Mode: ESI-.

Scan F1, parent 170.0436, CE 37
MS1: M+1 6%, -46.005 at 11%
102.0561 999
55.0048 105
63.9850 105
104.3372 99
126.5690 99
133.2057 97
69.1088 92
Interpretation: The ion is C5H9NNaO4-. Another ion of the same compound would help confirm this. Eluted at 2501 s.
Assigned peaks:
102.0561 = C4H8NO2-

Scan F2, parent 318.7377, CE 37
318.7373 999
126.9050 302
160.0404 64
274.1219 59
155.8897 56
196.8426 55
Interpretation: Reads as inorganic or metal-containing ion. Eluted at 2514 s.

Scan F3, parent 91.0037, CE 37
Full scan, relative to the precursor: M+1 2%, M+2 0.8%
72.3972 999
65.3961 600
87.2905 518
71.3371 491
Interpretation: Tentative composition C2H3O4-. Another ion of the same compound would help confirm this. Much of the strong signal is not assigned to this ion. Eluted at 2533 s.

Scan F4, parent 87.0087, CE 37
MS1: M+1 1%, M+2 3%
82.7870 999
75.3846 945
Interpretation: The ion is C3H3O3-. A better scan would help confirm this. Much of the strong signal is not assigned to this ion. Eluted at 2540 s.

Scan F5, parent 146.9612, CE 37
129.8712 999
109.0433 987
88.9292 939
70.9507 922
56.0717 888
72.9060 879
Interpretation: Reads as inorganic or metal-containing ion. Eluted at 2582 s.

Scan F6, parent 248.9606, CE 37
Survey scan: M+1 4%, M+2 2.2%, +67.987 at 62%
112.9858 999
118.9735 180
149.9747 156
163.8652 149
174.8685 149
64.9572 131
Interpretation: Reads as inorganic or metal-containing ion. Eluted at 2598 s.

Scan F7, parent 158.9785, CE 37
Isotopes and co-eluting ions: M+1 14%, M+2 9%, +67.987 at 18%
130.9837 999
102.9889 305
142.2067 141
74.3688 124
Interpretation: Likely magnesium adduct ion: MgC3H3O6-. Eluted at 2600 s.

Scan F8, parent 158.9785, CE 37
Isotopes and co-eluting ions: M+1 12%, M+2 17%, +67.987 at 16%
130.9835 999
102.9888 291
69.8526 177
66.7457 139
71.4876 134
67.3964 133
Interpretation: Likely magnesium adduct ion: MgC3H3O6-. Eluted at 2625 s.

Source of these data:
Source: Mus musculus
MS platform: Thermo Q Exactive Plus Orbitrap
Sample metadata: time: 60 min after glutamine; treatment: 5 mM glutamine resupply after glutamine-free medium; genotype: wild type; material: primary hepatocytes; chromatography: Other; HILICpak VT50 2D column (150 mm x 2.0 mm, 5 µm particle size, Shodex, Japan)
Study: GLS2KO vs WT mouse hepatocytes
